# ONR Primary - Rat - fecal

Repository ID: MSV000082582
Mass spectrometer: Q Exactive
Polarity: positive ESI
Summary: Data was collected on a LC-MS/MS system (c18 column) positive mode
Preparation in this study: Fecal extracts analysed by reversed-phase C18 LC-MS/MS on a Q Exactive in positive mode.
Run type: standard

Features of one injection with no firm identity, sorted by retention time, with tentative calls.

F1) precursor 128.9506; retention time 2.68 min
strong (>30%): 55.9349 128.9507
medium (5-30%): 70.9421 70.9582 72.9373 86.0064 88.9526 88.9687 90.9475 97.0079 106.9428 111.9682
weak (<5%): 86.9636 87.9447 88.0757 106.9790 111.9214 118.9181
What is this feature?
Likely inorganic or metal-containing ion.

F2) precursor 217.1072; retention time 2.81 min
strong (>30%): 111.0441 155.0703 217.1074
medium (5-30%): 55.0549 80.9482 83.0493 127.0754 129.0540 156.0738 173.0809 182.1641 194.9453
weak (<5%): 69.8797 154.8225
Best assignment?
Main product ions: 173.0809 C8H13O4+, 155.0703 C8H11O3+, 129.0540 C6H9O3+, 111.0441 C6H7O2+. Likely formula C10H16O5 ([M+H]+, ion C10H17O5+).
Candidates, with the chance of each: Lactone G (AA-DEG), O=C1CCCCC(=O)OCCOCCO1 as [M+H]+ (0.30); bis(2-hydroxyethyl) hexanedioate, O=C(CCCCC(=O)OCCO)OCCO as [M+H-H2O]+ (0.17); none of these (0.53)

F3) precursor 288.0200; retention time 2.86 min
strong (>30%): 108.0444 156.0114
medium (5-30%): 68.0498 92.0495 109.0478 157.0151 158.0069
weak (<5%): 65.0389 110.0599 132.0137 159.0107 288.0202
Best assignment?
Peaks explained: 156.0114 C6H6NO2S+, 108.0444 C6H6NO+. Tentatively Cc1onc(NS(=O)(=O)c2ccc(N)cc2)c1Cl (C10H10ClN3O3S, [M+H]+).
Candidates for C10H10ClN3O3S [M+H]+, with the chance of each: Cc1onc(NS(=O)(=O)c2ccc(N)cc2)c1Cl (0.67); none of these (0.33)

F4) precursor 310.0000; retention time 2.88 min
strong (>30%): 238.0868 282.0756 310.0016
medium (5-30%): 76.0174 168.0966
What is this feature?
Tentative composition C10H10ClN3NaO3S+. Another ion of the same compound would help confirm this.

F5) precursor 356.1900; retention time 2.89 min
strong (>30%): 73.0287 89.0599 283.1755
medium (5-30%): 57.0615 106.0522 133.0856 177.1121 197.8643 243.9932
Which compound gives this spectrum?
Peaks explained: 89.0599 C4H9O2+, 73.0287 C3H5O2+. Likely formula C14H26O9 ([M+NH4]+, ion C14H30NO9+).
Candidates for C14H26O9 [M+NH4]+, with the chance of each: O=C(O)CCOCCOCCOCCOCCOCCC(=O)O (0.34); O=COCCOCCOCCOCCOCCOCCOC=O (in silico) (0.06); none of these (0.60)

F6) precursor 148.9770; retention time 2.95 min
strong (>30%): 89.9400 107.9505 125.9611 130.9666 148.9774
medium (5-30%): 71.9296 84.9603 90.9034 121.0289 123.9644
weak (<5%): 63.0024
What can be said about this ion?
Likely inorganic or metal-containing ion.

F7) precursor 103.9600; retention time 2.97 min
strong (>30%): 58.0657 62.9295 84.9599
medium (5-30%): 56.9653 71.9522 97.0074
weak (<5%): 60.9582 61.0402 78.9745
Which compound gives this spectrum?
Likely inorganic or metal-containing ion.

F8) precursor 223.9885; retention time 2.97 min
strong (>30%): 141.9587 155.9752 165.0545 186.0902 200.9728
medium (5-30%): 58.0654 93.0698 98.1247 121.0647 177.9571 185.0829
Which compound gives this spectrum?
Likely inorganic or metal-containing ion. A better scan would help confirm this.

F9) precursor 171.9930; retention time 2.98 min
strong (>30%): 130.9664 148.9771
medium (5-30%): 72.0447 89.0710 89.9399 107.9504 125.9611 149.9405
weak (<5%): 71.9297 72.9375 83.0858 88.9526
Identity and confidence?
Likely inorganic or metal-containing ion.

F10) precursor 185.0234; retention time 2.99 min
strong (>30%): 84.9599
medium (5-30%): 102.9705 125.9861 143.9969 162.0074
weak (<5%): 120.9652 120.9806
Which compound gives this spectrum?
Likely calcium adduct ion: CaC5H9N2O3+.

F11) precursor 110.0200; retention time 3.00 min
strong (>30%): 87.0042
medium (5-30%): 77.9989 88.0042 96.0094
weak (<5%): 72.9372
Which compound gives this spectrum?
Likely magnesium adduct ion: MgC2H4N3O+. A better scan would help confirm this.

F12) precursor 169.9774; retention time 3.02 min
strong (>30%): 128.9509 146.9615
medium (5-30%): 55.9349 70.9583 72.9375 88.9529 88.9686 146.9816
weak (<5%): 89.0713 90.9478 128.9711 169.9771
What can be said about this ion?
Likely inorganic or metal-containing ion.

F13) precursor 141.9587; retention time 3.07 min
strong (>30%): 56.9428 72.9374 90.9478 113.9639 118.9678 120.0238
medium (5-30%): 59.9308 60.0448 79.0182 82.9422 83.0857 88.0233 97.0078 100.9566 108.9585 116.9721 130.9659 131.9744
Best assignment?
Likely inorganic or metal-containing ion.

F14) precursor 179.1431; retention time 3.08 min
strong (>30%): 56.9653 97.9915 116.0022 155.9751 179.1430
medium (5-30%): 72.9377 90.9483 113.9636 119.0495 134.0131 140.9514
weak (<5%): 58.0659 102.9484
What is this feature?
Tentative composition C12H19O+. This spectrum alone may not be enough to confirm it. Some main peaks are unassigned, so the spectrum may be mixed.

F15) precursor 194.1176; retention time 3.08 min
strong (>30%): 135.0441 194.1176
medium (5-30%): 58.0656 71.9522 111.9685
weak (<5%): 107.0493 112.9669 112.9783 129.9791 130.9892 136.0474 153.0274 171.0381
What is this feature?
Main product ions: 135.0441 C8H7O2+, 58.0656 C3H8N+. Likely formula C11H16NO2 ([M]+, ion C11H16NO2+).
Candidates for C11H16NO2 [M]+, with the chance of each: (4-carboxyphenyl)methyl-trimethylazanium, C[N+](C)(C)Cc1ccc(C(=O)O)cc1 (0.48); (3-carboxyphenyl)methyl-trimethylazanium, C[N+](C)(C)Cc1cccc(C(=O)O)c1 (0.03); none of these (0.49)

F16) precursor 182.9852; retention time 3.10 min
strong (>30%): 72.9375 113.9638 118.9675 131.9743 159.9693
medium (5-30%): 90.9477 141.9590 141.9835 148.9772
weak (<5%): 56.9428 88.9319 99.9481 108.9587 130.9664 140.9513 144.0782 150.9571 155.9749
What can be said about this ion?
Likely inorganic or metal-containing ion.

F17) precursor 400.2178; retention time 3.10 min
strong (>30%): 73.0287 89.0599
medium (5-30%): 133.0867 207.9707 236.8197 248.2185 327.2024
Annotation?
Assigned ions: 89.0599 C4H9O2+, 73.0287 C3H5O2+. Tentative composition C16H34NO10+.
Candidates for C16H30O10 [M+NH4]+, with the chance of each: O=C(O)CCOCCOCCOCCOCCOCCOCCC(=O)O (0.38); O=COCCOCCOCCOCCOCCOCCOCCOC=O (in silico) (0.03); none of these (0.59)

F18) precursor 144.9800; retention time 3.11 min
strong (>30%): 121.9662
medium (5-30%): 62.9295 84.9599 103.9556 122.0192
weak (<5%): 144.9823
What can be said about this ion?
Likely inorganic or metal-containing ion.

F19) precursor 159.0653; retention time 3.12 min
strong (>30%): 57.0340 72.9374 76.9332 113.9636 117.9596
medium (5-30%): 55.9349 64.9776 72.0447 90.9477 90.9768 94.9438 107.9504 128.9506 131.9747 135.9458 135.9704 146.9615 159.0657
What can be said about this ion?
Tentative composition C7H11O4+. A better scan would help confirm this. Some main peaks are unassigned, so the spectrum may be mixed.

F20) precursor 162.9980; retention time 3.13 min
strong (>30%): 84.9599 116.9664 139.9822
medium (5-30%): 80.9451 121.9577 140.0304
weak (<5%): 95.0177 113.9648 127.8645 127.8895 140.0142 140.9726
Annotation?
Likely inorganic or metal-containing ion.

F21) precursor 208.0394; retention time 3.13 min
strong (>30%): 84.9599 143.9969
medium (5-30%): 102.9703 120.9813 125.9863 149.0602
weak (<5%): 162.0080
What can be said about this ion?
Likely calcium adduct ion: CaC7H10N3O2+.

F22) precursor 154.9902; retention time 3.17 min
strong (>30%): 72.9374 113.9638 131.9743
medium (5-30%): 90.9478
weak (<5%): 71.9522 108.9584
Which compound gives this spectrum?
Likely inorganic or metal-containing ion.

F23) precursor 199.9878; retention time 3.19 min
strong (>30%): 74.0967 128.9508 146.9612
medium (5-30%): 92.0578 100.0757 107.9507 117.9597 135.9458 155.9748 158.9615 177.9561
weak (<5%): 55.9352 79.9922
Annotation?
Likely inorganic or metal-containing ion.

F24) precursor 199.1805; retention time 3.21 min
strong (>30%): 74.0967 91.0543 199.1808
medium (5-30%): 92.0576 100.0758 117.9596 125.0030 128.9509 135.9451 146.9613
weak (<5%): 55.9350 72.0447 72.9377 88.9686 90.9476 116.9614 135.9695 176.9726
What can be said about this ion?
Likely formula C11H22N2O ([M+H]+, ion C11H23N2O+). A better scan would help confirm this.
Candidates for C11H22N2O [M+H]+, with the chance of each: 3-cyclohexyl-1,1-diethylurea, CCN(CC)C(=O)NC1CCCCC1 (0.31); none of these (0.69)

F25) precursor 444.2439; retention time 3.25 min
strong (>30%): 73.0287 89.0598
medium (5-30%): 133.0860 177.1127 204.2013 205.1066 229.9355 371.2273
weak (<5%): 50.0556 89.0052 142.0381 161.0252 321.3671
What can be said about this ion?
Assigned ions: 133.0860 C6H13O3+, 89.0598 C4H9O2+, 73.0287 C3H5O2+. Likely formula C18H34O11 ([M+NH4]+, ion C18H38NO11+). Likely class: Carboxylic acids and derivatives.
Candidates for C18H34O11 [M+NH4]+, with the chance of each: O=C(O)CCOCCOCCOCCOCCOCCOCCOCCC(=O)O (0.15); O=COCCOCCOCCOCCOCCOCCOCCOCCOC=O (in silico) (0.14); none of these (0.71)
